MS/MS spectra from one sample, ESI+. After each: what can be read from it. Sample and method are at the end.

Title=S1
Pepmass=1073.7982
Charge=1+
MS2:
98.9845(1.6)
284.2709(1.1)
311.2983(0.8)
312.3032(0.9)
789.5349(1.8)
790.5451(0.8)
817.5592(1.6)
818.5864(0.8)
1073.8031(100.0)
[M+Na]+ of C58H114O15; a weak lead is CCCCCCCCCCCCCCCCCC(=O)OCCOCCOCCOCCOCCOCCOCCOCCOCCOCCOCCOCCOC(=O)CCCCCCCCCCCCCCC or something close to it. (p = 0.60). Observed at 447 s.
Peak assignments: m/z 1073.8031 C58H114NaO15+ precursor; m/z 789.5349 C40H78NaO13+
Candidates for C58H114O15 [M+Na]+, with the chance of each: CCCCCCCCCCCCCCCCCC(=O)OCCOCCOCCOCCOCCOCCOCCOCCOCCOCCOCCOCCOC(=O)CCCCCCCCCCCCCCC: 60%; something else: 40%

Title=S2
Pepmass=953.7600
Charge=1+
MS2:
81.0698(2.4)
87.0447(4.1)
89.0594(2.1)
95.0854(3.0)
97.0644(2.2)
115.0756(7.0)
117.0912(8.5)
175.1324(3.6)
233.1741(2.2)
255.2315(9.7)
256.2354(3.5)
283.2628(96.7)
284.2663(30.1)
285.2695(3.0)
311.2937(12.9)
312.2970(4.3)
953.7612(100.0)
Ion formula probably C52H106NO13+. What was isolated is the M+1 isotope of that ion. (p = 0.71). Observed at 448 s.

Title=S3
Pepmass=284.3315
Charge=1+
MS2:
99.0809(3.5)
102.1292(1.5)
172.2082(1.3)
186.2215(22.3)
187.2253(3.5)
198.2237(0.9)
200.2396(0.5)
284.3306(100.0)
Ion formula probably C19H42N+. (p = 0.77). Observed at 448 s.
Peak assignments: m/z 284.3306 C19H42N+ precursor; m/z 186.2215 C12H28N+; m/z 102.1292 C6H16N+

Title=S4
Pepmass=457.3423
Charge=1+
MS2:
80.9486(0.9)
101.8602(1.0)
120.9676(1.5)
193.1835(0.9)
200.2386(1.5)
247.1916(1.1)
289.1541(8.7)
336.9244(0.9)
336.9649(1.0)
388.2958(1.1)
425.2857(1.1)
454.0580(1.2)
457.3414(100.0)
Ion formula probably C24H51NaO4P+. A better scan would help confirm this. Observed at 451 s.

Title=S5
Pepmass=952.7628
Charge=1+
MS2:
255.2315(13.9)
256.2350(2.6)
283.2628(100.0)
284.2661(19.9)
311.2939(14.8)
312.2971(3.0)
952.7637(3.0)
Ion C52H106NO13+, likely [M+NH4]+ of C52H102O13; structure open. Class: Glycerolipids. (p = 0.80). Observed at 453 s.
Peak assignments: m/z 952.7637 C52H106NO13+ precursor; m/z 311.2939 C20H39O2+; m/z 283.2628 C18H35O2+; m/z 255.2315 C16H31O2+
Candidates for C52H102O13 [M+NH4]+, with the chance of each: CCCCCCCCCCCCCCCC(=O)OCCOCCOCCOCCOCCOCCOCCOCCOCCOCCOC(=O)CCCCCCCCCCCCCCC: 45%; CCCCCCCCCCCCCCCCCC(=O)OCCOCCOCCOCCOCCOCCOCCOCCOCCOCCOC(=O)CCCCCCCCCCCCC (in silico): 6%; something else: 49%

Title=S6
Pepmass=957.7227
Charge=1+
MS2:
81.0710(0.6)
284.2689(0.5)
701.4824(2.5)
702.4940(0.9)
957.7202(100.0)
Ion C52H102NaO13+, likely [M+Na]+ of C52H102O13; structure open. Class: Glycerolipids. Another ion of the same compound would help confirm this. (p = 0.75). Observed at 453 s.
Peak assignments: m/z 957.7202 C52H102NaO13+ precursor; m/z 701.4824 C36H70NaO11+; m/z 81.0710 C6H9+

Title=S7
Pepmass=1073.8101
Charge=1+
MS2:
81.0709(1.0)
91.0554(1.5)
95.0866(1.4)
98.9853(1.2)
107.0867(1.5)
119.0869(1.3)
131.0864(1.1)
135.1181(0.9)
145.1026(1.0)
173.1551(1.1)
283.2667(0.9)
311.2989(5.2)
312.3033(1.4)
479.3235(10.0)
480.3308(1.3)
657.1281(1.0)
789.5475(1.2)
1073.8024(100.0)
[M+Na]+ of C58H114O15; a weak lead is CCCCCCCCCCCCCCCCCC(=O)OCCOCCOCCOCCOCCOCCOCCOCCOCCOCCOCCOCCOC(=O)CCCCCCCCCCCCCCC or something close to it. A better scan would help confirm this. (p = 0.57). Observed at 454 s.
Peak assignments: m/z 1073.8024 C58H114NaO15+ precursor; m/z 479.3235 C24H47O9+; m/z 173.1551 C10H21O2+; m/z 145.1026 C11H13+; m/z 135.1181 C10H15+; m/z 131.0864 C10H11+; m/z 119.0869 C9H11+; m/z 107.0867 C8H11+; m/z 95.0866 C7H11+; m/z 91.0554 C7H7+; m/z 81.0709 C6H9+
Candidates for C58H114O15 [M+Na]+, with the chance of each: CCCCCCCCCCCCCCCCCC(=O)OCCOCCOCCOCCOCCOCCOCCOCCOCCOCCOCCOCCOC(=O)CCCCCCCCCCCCCCC: 57%; something else: 43%

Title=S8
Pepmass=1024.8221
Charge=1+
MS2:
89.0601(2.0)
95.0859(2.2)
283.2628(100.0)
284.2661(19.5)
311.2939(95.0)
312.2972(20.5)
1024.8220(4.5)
Ion formula probably C56H114NO14+. (p = 0.61). Observed at 456 s.
Peak assignments: m/z 1024.8220 C56H114NO14+ precursor; m/z 311.2939 C20H39O2+; m/z 283.2628 C18H35O2+
Candidates for C56H110O14 [M+NH4]+, with the chance of each: CCCCCCCCCCCCCCCCCC(=O)OCCOCCOCCOCCOCCOCCOCCOCCOCCOCCOCCOC(=O)CCCCCCCCCCCCCCC: 53%; something else: 47%

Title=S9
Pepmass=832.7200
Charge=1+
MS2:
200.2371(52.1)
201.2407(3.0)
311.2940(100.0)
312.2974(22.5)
Ion formula probably C48H98NO9+. (p = 0.52). Observed at 456 s.
Peak assignments: m/z 311.2940 C20H39O2+; m/z 200.2371 C13H30N+

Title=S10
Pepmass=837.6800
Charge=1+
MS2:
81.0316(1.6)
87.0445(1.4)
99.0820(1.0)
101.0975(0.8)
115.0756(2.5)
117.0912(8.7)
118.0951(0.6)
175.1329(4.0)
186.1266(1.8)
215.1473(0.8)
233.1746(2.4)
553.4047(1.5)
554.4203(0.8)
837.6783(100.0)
Small ions: 101.0975 C6H13O+, 99.0820 C6H11O+, 87.0445 C4H7O2+. No formula scored well. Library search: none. Observed at 457 s.

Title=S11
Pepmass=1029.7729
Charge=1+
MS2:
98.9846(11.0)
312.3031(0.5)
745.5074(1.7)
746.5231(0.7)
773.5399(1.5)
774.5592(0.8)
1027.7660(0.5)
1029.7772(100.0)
[M+Na]+ of C56H110O14; a weak lead is CCCCCCCCCCCCCCCCCC(=O)OCCOCCOCCOCCOCCOCCOCCOCCOCCOCCOCCOC(=O)CCCCCCCCCCCCCCC or something close to it. A better scan would help confirm this. (p = 0.61). Observed at 459 s.
Peak assignments: m/z 1029.7772 C56H110NaO14+ precursor; m/z 773.5399 C40H78NaO12+; m/z 745.5074 C38H74NaO12+
Candidates for C56H110O14 [M+Na]+, with the chance of each: CCCCCCCCCCCCCCCCCC(=O)OCCOCCOCCOCCOCCOCCOCCOCCOCCOCCOCCOC(=O)CCCCCCCCCCCCCCC: 61%; something else: 39%

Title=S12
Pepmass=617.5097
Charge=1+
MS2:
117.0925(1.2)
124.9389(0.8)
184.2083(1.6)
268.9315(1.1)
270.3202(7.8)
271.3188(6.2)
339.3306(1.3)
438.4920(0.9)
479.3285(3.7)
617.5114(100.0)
Composition C37H70NaO5+; not identified further. Another ion of the same compound would help confirm this. Observed at 459 s.

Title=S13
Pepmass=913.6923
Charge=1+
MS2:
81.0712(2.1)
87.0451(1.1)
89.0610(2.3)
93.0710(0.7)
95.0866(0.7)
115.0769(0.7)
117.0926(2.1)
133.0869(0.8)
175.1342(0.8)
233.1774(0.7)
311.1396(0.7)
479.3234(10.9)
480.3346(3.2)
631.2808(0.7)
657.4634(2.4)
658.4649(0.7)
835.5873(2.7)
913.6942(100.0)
Ion C50H98NaO12+, likely [M+Na]+ of C50H98O12; structure open. Another ion of the same compound would help confirm this. (p = 0.76). Observed at 460 s.
Peak assignments: m/z 913.6942 C50H98NaO12+ precursor; m/z 479.3234 C24H47O9+; m/z 175.1342 C9H19O3+; m/z 117.0926 C6H13O2+; m/z 115.0769 C6H11O2+; m/z 95.0866 C7H11+; m/z 93.0710 C7H9+; m/z 87.0451 C4H7O2+; m/z 81.0712 C6H9+

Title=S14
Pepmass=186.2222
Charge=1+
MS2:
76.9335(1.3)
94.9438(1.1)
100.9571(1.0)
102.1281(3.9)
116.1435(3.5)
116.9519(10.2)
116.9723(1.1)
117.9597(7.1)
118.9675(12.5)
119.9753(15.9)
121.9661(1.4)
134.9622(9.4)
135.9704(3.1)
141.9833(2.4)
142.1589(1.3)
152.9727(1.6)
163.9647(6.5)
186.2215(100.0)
Ion formula probably C12H28N+. This spectrum alone may not be enough to confirm it. Observed at 464 s.

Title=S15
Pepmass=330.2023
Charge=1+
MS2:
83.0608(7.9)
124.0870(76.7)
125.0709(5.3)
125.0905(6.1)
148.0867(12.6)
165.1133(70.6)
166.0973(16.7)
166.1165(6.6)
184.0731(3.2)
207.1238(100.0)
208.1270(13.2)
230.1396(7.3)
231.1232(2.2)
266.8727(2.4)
Small ions: 83.0608 C4H7N2+. Ranked ion formulas (unconfirmed): C15H28N3O5+, score 0.26. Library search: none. Observed at 464 s.

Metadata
MS platform: Q Exactive
Sample metadata: run type: blank
Data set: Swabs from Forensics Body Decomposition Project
